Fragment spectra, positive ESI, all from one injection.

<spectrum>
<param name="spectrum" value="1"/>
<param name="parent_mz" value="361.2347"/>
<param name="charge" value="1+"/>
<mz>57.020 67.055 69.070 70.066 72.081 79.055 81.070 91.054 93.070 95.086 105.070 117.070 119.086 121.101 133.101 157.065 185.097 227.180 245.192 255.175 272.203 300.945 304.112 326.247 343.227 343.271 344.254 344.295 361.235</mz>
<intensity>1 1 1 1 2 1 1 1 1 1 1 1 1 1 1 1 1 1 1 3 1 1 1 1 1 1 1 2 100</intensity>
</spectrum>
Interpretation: Low-mass fragments fit 133.101 C10H13+, 121.101 C9H13+, 119.086 C9H11+, 117.070 C9H9+, 105.070 C8H9+, 95.086 C7H11+, 93.070 C7H9+, 91.054 C7H7+, 81.070 C6H9+, 79.055 C6H7+, 72.081 C4H10N+, 70.066 C4H8N+, 69.070 C5H9+, 67.055 C5H7+. Often a marker: 91.054 (benzyl or tropylium), 70.066 (proline immonium); isomers are possible. Eluted at 423 s. CE 40.

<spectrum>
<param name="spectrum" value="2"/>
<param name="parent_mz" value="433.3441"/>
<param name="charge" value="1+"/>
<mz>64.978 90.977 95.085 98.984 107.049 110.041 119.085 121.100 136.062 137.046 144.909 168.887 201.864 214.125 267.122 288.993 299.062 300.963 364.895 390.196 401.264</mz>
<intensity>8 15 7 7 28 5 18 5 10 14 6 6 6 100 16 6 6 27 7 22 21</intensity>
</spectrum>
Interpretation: Low-mass fragments fit 119.085 C9H11+, 107.049 C7H7O+, 95.085 C7H11+. Eluted at 423 s. CE 40.

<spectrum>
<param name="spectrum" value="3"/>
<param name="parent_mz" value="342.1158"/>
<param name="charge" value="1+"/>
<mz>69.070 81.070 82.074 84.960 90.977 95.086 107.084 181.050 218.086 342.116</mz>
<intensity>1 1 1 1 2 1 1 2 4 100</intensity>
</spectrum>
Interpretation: Low-mass fragments fit 95.086 C7H11+, 81.070 C6H9+, 69.070 C5H9+. Eluted at 424 s. CE 40.

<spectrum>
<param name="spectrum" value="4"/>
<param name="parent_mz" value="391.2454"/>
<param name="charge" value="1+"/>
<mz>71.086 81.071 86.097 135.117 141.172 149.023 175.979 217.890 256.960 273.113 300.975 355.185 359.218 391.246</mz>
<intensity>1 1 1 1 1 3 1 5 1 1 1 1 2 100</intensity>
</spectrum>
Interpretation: Low-mass fragments fit 135.117 C10H15+, 86.097 C5H12N+, 81.071 C6H9+. Often a marker: 86.097 (leucine or isoleucine immonium); isomers are possible. Eluted at 424 s. CE 40.

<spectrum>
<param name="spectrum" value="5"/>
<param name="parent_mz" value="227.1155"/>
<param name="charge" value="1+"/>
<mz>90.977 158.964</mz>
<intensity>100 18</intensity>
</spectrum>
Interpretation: Ion formula C12H16N2NaO+; adduct and structure open. This ion alone may not settle the call. Much of the strong signal is not assigned to this ion. The spectrum may be mixed. Eluted at 424 s. CE 40.

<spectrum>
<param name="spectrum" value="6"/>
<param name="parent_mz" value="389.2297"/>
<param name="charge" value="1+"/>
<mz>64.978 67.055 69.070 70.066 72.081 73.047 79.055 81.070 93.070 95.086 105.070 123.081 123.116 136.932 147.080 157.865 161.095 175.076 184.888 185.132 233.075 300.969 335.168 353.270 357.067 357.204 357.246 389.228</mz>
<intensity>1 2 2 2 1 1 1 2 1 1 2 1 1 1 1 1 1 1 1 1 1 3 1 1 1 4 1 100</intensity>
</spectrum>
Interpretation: Mass differences fit CH4O to 357.204. Low-mass fragments fit 123.081 C8H11O+, 105.070 C8H9+, 95.086 C7H11+, 93.070 C7H9+, 81.070 C6H9+, 79.055 C6H7+, 72.081 C4H10N+, 70.066 C4H8N+, 69.070 C5H9+, 67.055 C5H7+. Often a marker: 70.066 (proline immonium); isomers are possible. Eluted at 424 s. CE 40.

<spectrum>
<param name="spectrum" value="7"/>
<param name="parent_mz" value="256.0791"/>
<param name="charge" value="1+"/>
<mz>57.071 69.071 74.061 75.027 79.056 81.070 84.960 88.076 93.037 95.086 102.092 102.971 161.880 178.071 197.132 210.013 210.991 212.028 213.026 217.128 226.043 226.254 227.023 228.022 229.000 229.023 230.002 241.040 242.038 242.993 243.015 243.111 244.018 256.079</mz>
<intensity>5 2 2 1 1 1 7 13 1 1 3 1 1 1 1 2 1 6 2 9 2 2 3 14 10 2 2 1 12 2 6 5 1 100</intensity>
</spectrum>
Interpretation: Low-mass fragments fit 102.092 C5H12NO+, 88.076 C4H10NO+, 74.061 C3H8NO+, 69.071 C5H9+. Eluted at 424 s. CE 40.

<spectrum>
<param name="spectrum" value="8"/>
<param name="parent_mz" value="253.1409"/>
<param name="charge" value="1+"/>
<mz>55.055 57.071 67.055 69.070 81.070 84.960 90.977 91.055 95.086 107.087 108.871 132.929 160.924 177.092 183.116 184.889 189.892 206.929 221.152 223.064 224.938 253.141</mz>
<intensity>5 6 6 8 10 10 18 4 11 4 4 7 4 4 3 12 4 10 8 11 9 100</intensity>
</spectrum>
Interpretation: Best ion formula, uncertain: C12H22NaO4+. This spectrum alone may not be enough to confirm it. The spectrum may be mixed. Eluted at 424 s. CE 40.

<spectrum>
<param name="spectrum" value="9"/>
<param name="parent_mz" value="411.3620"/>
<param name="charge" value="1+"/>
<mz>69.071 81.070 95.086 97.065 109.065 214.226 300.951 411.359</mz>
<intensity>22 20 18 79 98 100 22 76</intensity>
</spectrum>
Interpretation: Best ion formula, uncertain: C29H47O+. (p = 0.63) The spectrum may be mixed. Eluted at 425 s. CE 40.
Peak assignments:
411.359 = precursor
109.065 = C7H9O+
97.065 = C6H9O+
95.086 = C7H11+
81.070 = C6H9+
69.071 = C5H9+
Chance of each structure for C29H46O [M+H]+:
20% CCC(=CCC(C)C)C(C)C1CCC2C3CCC4=CC(=O)CCC4(C)C3CCC12C
7% CC(C)=C(C)CCC(C)C1CCC2C3C(C)CC4=CC(=O)CCC4(C)C3CCC12C
6% Stigmasta-4,22-dien-3-one, CCC(C=CC(C)C1CCC2C3CCC4=CC(=O)CCC4(C)C3CCC12C)C(C)C
5% C=C(CCC(C)C1CCC2C3CCC4=CC(=O)CCC4(C)C3CCC12C)C(C)(C)C
4% C=C(C)C(C)(C)CCC(C)C1CCC2C3CCC4=CC(=O)CCC4(C)C3CCC12C
58% none of these

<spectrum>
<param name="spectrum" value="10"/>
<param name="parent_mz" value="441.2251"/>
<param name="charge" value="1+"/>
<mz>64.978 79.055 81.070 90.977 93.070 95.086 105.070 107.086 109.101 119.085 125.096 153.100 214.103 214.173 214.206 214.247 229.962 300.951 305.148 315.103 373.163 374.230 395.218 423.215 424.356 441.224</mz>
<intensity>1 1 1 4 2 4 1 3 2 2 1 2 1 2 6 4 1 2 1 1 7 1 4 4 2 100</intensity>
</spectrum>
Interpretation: Best ion formula, uncertain: C24H34NaO6+. The spectrum may be mixed. Eluted at 425 s. CE 40.

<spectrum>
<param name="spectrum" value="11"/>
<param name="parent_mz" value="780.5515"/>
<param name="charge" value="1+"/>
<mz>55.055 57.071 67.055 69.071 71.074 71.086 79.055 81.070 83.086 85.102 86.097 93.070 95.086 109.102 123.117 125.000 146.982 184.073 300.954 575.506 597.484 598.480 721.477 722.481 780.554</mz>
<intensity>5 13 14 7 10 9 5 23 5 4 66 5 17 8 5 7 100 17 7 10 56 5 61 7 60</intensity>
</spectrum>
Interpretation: Likely formula C42H80NO8P ([M+Na]+, ion C42H80NNaO8P+). (p = 0.89). Eluted at 425 s. CE 40.
Peak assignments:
780.554 = precursor
575.506 = C37H67O4+
146.982 = C2H5NaO4P+
123.117 = C9H15+
109.102 = C8H13+
95.086 = C7H11+
93.070 = C7H9+
86.097 = C5H12N+
85.102 = C6H13+
83.086 = C6H11+
81.070 = C6H9+
79.055 = C6H7+
71.086 = C5H11+
69.071 = C5H9+
67.055 = C5H7+
57.071 = C4H9+
55.055 = C4H7+

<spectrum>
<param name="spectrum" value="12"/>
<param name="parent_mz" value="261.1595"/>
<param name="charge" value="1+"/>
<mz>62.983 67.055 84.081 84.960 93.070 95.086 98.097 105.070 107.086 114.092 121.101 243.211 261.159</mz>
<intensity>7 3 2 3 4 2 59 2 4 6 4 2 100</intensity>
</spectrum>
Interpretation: Likely formula C15H20N2O2 ([M+H]+, ion C15H21N2O2+). (p = 0.76) The spectrum may be mixed. Eluted at 425 s. CE 40.
Peak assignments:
261.159 = precursor
121.101 = C9H13+
114.092 = C6H12NO+
107.086 = C8H11+
105.070 = C8H9+
98.097 = C6H12N+
95.086 = C7H11+
93.070 = C7H9+
84.081 = C5H10N+
67.055 = C5H7+

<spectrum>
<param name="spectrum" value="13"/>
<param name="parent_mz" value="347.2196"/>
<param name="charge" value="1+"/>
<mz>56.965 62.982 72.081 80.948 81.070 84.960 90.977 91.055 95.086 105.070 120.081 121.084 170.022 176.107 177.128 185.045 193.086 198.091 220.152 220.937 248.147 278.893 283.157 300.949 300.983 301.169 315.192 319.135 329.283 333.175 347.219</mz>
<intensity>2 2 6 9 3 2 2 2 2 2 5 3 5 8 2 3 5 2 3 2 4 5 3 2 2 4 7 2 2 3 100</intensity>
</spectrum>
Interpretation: Low-mass fragments fit 120.081 C8H10N+, 105.070 C8H9+, 95.086 C7H11+, 91.055 C7H7+, 81.070 C6H9+, 72.081 C4H10N+. Often a marker: 120.081 (phenylalanine immonium), 91.055 (benzyl or tropylium); isomers are possible. The spectrum may be mixed. Eluted at 426 s. CE 40.

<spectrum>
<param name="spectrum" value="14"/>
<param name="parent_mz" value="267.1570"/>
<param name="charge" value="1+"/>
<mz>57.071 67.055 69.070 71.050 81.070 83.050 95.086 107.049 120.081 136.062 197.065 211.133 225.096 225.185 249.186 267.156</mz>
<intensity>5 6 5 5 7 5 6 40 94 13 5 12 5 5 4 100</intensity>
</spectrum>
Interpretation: Ranked ion formulas (unconfirmed): C11H19N6O2+ (score 0.20, explains 78%). Low-mass fragments fit 136.062 C5H6N5+, 120.081 C8H10N+, 95.086 C7H11+, 83.050 C5H7O+, 81.070 C6H9+, 71.050 C4H7O+, 67.055 C5H7+. Often a marker: 120.081 (phenylalanine immonium); isomers are possible. The spectrum may be mixed. Eluted at 426 s. CE 40.

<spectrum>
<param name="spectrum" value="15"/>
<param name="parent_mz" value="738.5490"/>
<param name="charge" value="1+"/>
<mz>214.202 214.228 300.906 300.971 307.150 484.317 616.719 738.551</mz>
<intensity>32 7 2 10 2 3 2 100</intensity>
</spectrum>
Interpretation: Best ion formula, uncertain: C40H77NNaO9+. A better scan would help confirm this. Eluted at 426 s. CE 40.

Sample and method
Species: Triticum aestivum
Mass spectrometer: Thermo Q Exactive HF-X Orbitrap
Extract: 80% methanol
Material: grain
Strain: Zhoumai 22
Method: positive polarity, C18
Sample: cultivar: ZM22; sample source: wheat grains
Title: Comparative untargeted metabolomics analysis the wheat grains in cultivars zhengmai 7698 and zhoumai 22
